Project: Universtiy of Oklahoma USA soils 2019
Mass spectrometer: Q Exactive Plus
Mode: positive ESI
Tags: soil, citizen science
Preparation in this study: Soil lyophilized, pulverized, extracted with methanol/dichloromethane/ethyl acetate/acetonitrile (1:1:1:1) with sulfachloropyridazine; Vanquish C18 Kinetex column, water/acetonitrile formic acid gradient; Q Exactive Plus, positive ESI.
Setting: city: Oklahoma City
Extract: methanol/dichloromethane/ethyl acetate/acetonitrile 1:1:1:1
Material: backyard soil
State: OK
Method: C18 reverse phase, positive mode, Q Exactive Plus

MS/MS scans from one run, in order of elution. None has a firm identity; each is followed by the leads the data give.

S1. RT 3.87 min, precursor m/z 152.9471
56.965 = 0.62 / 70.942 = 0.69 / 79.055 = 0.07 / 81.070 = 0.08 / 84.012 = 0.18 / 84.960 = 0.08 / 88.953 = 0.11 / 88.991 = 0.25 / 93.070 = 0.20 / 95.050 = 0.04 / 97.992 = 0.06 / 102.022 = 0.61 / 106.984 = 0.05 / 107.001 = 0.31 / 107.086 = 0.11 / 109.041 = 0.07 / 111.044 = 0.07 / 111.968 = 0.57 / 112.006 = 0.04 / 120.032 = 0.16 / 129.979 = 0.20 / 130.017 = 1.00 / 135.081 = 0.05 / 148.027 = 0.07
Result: No confident match or formula.

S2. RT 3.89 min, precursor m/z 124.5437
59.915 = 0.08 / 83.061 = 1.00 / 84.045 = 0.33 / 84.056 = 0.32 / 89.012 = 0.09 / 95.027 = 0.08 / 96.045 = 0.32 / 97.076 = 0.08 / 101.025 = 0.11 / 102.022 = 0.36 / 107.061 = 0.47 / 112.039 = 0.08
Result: Unknown.

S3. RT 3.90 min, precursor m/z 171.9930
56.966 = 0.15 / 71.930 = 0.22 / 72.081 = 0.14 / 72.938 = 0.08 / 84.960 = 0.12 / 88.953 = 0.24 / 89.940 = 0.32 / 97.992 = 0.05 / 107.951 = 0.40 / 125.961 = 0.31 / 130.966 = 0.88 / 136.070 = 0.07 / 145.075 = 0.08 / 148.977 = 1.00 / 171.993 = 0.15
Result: Reads as inorganic or metal-containing ion. (p = 0.80)

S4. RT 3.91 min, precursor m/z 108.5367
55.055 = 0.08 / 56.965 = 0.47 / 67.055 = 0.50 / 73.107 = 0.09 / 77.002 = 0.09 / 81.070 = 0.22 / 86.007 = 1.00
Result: Unknown.

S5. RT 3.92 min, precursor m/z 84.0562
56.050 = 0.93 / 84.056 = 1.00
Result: Ion C3H6N3+, likely [M+H]+ of C3H5N3; structure open.

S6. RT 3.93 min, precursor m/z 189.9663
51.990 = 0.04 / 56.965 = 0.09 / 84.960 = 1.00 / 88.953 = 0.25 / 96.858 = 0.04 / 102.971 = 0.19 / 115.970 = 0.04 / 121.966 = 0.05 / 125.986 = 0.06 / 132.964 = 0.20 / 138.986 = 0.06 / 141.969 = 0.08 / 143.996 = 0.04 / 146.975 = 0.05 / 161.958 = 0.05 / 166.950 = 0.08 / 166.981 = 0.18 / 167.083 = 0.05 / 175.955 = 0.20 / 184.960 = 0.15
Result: Reads as inorganic or metal-containing ion. (p = 0.80)

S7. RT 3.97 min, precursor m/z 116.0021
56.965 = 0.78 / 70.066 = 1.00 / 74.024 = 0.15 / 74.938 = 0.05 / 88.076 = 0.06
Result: No confident match or formula.

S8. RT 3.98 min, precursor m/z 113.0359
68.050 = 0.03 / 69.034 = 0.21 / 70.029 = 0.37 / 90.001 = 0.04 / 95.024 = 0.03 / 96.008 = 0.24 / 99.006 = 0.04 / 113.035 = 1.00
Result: Tentatively Uracil, O=c1cc[nH]c(=O)[nH]1 (C4H4N2O2, [M+H]+). (p = 0.52).
Structure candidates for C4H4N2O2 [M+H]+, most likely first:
- Uracil, O=c1cc[nH]c(=O)[nH]1: 0.52
- not listed: 0.48
Peaks:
- 70.029 C3H4NO+ (HNCO lost)
- 95.024 C4H3N2O+ (H2O lost)
- 96.008 C4H2NO2+ (NH3 lost)
- 113.035 C4H5N2O2+ precursor
